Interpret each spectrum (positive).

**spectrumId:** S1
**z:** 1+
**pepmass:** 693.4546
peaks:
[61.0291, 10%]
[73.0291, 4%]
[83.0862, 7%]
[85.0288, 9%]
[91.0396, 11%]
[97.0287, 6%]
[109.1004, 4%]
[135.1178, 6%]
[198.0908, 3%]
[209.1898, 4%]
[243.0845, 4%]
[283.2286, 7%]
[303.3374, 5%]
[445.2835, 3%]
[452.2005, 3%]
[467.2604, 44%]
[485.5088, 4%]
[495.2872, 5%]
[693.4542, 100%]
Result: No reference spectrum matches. Formula: undetermined. By mass alone: 97.0287 C5H5O2+, 91.0396 C3H7O3+, 85.0288 C4H5O2+, 73.0291 C3H5O2+. It comes off at 810 s.

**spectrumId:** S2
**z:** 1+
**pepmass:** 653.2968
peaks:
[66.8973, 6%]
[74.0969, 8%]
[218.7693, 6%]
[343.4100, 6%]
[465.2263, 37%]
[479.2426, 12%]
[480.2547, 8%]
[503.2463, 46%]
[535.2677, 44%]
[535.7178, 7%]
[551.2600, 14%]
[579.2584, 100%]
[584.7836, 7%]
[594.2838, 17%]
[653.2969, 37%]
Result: Likely formula C37H40N4O7 ([M+H]+, ion C37H41N4O7+). Class: Tetrapyrroles and derivatives. It comes off at 817 s.
Assigned peaks: 653.2969 = C37H41N4O7+ precursor | 594.2838 = C35H38N4O5+• | 535.2677 = C30H37N3O6+• | 503.2463 = C32H31N4O2+ | 480.2547 = C32H34NO3+ | 465.2263 = C26H31N3O5+• | 74.0969 = C4H12N+
Candidates for C37H40N4O7 [M+H]+, with the chance of each: C=Cc1c(C)c2cc3nc(c4c5nc(cc6[nH]c(cc1[nH]2)c(C)c6CC)C(C)=C5C(=O)OC4(OC)C(=O)OC)C(CCC(=O)OC)C3C 0.30 | C=Cc1c2[nH]c(c1C)C=C1N=C(C(=C(O)C(=O)OC)C3=NC(=CC4=NC(=C2)C(C)=C4CC)C(C)=C3C(=O)OC)C(CCC(=O)OC)C1C 0.24 | CCC1=C(C=O)c2cc3[nH]c(cc4nc(c5c6[nH]c(cc1n2)c(C)c6C(=O)C5(OC)C(=O)OC)C(CCC(=O)OC)C4C)c(C)c3CC (in silico) 0.03 | something else 0.43

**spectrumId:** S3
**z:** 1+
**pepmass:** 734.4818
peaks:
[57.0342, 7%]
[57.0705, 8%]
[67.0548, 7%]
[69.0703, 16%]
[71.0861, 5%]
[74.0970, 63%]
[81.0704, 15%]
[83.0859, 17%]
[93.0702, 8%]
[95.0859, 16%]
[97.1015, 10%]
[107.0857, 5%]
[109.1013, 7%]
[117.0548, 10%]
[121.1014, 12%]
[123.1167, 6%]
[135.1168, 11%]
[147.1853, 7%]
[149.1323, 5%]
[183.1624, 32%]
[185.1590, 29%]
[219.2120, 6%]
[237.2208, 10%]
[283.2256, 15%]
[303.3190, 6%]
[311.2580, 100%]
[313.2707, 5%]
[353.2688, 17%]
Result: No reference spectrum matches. Formula: undetermined. By mass alone: 135.1168 C10H15+, 123.1167 C9H15+, 121.1014 C9H13+, 117.0548 C5H9O3+, 109.1013 C8H13+, 107.0857 C8H11+, 97.1015 C7H13+, 95.0859 C7H11+, 93.0702 C7H9+, 83.0859 C6H11+, 81.0704 C6H9+, 74.0970 C4H12N+, 69.0703 C5H9+, 67.0548 C5H7+. It comes off at 832 s.

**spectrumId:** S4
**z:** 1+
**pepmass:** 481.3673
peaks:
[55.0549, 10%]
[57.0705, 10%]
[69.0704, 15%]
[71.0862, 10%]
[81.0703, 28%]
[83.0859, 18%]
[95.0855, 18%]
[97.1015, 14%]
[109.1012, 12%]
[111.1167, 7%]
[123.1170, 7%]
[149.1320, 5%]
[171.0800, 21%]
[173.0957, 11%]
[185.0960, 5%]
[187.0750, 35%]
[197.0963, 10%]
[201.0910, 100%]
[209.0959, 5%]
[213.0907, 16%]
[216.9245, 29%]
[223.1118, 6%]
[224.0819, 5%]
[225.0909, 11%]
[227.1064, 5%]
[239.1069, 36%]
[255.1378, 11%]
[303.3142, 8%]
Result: Ion formula probably C32H49O3+. It comes off at 855 s.
Assigned peaks: 255.1378 = C17H19O2+ | 239.1069 = C16H15O2+ | 227.1064 = C15H15O2+ | 225.0909 = C15H13O2+ | 223.1118 = C16H15O+ | 213.0907 = C14H13O2+ | 209.0959 = C15H13O+ | 201.0910 = C13H13O2+ | 197.0963 = C14H13O+ | 187.0750 = C12H11O2+ | 185.0960 = C13H13O+ | 173.0957 = C12H13O+ | 171.0800 = C12H11O+ | 149.1320 = C11H17+ | 123.1170 = C9H15+ | 111.1167 = C8H15+ | 109.1012 = C8H13+ | 97.1015 = C7H13+ | 95.0855 = C7H11+ | 83.0859 = C6H11+ | 81.0703 = C6H9+ | 71.0862 = C5H11+ | 69.0704 = C5H9+ | 57.0705 = C4H9+ | 55.0549 = C4H7+

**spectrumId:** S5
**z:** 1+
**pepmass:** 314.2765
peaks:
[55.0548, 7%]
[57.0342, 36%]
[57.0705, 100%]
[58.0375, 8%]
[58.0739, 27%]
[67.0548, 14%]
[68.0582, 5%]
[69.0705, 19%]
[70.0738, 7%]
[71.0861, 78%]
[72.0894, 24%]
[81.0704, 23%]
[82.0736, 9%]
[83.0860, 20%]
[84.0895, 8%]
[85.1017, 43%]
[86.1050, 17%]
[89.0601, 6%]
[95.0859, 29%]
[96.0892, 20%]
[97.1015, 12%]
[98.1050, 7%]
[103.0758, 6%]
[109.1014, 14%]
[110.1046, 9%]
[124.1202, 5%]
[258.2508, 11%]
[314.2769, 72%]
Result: A weak lead: MG 16:0, C19H38O4, [M+H-H2O]+. What was isolated is the M+1 isotope of that ion. It comes off at 858 s.

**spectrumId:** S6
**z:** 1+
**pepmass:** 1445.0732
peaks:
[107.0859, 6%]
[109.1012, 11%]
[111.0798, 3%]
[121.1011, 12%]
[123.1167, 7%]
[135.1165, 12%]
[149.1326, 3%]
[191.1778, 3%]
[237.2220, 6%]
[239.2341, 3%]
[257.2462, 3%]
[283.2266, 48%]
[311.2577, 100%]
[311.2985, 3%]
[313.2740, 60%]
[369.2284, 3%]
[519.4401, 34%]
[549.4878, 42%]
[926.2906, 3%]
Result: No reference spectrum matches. Formula: undetermined. By mass alone: 123.1167 C9H15+, 121.1011 C9H13+, 109.1012 C8H13+, 107.0859 C8H11+. It comes off at 861 s.

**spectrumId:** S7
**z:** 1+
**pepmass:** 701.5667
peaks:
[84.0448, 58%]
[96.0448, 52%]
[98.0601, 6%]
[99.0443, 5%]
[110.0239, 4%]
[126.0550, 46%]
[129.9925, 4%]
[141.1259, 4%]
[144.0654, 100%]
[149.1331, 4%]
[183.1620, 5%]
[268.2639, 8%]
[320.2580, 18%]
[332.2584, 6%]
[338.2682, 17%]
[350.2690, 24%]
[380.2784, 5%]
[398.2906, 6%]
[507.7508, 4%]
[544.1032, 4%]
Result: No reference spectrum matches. Ranked ion formulas (unconfirmed): C39H77N2O8+, score 0.52. Under C39H77N2O8+: peaks explained: 398.2906 C22H40NO5+, 350.2690 C21H36NO3+, 332.2584 C21H34NO2+, 268.2639 C17H34NO+, 149.1331 C11H17+, 144.0654 C6H10NO3+, 126.0550 C6H8NO2+, 99.0443 C5H7O2+, 98.0601 C5H8NO+, 96.0448 C5H6NO+, 84.0448 C4H6NO+. It comes off at 867 s.

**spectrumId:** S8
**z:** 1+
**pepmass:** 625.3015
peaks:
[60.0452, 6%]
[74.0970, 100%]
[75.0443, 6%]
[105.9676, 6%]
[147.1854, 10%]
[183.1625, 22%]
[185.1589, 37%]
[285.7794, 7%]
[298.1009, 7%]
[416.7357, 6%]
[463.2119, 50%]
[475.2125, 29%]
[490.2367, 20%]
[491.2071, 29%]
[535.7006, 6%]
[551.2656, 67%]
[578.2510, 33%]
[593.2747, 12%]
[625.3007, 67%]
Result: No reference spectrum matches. Formula: undetermined. By mass alone: 75.0443 C3H7O2+, 74.0970 C4H12N+. It comes off at 869 s.

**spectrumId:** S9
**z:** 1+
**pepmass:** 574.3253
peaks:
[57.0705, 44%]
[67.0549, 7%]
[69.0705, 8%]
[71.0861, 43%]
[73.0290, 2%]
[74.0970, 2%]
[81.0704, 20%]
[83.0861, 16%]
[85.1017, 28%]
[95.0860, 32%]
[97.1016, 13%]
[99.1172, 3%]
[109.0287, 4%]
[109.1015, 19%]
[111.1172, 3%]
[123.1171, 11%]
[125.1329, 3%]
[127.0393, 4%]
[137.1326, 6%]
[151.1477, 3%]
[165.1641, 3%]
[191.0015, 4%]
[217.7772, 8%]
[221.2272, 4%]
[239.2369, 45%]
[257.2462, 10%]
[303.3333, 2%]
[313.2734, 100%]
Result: Ion formula C25H52NO11S+; adduct and structure open. Class: Glycerolipids. It comes off at 874 s.
Assigned peaks: 239.2369 = C16H31O+ | 191.0015 = C6H7O5S+ | 137.1326 = C10H17+ | 123.1171 = C9H15+ | 109.1015 = C8H13+ | 109.0287 = C6H5O2+ | 97.1016 = C7H13+ | 95.0860 = C7H11+ | 85.1017 = C6H13+ | 83.0861 = C6H11+ | 81.0704 = C6H9+ | 71.0861 = C5H11+ | 69.0705 = C5H9+ | 67.0549 = C5H7+ | 57.0705 = C4H9+

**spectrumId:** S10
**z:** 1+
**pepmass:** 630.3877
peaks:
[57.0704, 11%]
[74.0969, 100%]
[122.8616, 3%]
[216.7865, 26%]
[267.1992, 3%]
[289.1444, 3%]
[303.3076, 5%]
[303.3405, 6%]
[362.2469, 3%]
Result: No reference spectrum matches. Formula: undetermined. By mass alone: 74.0969 C4H12N+, 57.0704 C4H9+. It comes off at 883 s.

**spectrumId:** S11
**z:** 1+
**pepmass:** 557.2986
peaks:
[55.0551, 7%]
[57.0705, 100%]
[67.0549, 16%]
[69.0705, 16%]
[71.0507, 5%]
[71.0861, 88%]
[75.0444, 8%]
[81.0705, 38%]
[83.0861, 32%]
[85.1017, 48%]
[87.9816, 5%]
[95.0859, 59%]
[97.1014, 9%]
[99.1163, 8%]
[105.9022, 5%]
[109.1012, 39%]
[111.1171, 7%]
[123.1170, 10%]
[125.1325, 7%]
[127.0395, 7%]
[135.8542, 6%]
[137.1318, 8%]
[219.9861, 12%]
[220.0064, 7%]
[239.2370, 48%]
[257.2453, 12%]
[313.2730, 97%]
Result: Likely the lipid SQMG 16:0 (C25H48O11S, [M+H]+). It comes off at 884 s.
Assigned peaks: 239.2370 = C16H31O+ | 219.9861 = C6H4O9+• | 127.0395 = C6H7O3+ | 125.1325 = C9H17+ | 123.1170 = C9H15+ | 111.1171 = C8H15+ | 109.1012 = C8H13+ | 99.1163 = C7H15+ | 97.1014 = C7H13+ | 95.0859 = C7H11+ | 85.1017 = C6H13+ | 83.0861 = C6H11+ | 81.0705 = C6H9+ | 75.0444 = C3H7O2+ | 71.0861 = C5H11+ | 69.0705 = C5H9+ | 67.0549 = C5H7+ | 57.0705 = C4H9+ | 55.0551 = C4H7+

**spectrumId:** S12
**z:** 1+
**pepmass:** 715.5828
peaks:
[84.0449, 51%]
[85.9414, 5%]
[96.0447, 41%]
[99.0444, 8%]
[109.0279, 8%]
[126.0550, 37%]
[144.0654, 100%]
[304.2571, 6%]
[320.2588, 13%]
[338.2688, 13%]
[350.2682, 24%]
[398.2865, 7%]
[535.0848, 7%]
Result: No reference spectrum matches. Formula: undetermined. By mass alone: 126.0550 C6H8NO2+, 99.0444 C5H7O2+, 96.0447 C5H6NO+, 84.0449 C4H6NO+. It comes off at 889 s.

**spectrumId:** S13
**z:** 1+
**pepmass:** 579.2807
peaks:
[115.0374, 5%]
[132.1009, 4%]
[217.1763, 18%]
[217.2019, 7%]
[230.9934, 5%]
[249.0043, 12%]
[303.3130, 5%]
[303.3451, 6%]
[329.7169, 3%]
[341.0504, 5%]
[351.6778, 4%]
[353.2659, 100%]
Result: Ion formula C25H48NaO11S+; adduct and structure open. It comes off at 892 s.

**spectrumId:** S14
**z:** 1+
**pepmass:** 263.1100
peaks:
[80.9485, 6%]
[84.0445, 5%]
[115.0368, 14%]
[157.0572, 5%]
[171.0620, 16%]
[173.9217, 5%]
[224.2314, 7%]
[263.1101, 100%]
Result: Ion formula C9H20NaO7+; adduct and structure open. A better scan would help confirm this. It comes off at 1021 s.

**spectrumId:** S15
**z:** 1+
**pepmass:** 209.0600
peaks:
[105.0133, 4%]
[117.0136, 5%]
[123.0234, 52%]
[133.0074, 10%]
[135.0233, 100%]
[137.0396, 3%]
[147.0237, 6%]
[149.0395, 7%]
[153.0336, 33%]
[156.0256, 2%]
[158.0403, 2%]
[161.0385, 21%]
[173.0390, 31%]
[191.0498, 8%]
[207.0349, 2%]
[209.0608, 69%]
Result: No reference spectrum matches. Ranked ion formulas (unconfirmed): C14H9O2+, score 0.88. Losses from the precursor: 2 H2O to 173.0390. It comes off at 1023 s.

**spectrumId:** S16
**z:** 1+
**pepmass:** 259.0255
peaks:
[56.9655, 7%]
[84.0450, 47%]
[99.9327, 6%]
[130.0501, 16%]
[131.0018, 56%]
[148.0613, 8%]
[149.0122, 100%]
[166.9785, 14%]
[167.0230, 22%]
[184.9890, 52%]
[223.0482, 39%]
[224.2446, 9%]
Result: Reads as metal adduct ion. It comes off at 1024 s.

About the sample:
Organism: Synechococcus elongatus
Acquired on: Q Exactive HF
Preparation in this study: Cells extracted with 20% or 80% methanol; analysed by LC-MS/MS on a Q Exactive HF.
Sample metadata: extract: 80% methanol; genotype: wild type; strain: PCC 7942
Title: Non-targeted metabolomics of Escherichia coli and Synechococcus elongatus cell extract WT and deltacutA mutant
Tags: CutA, PII-like
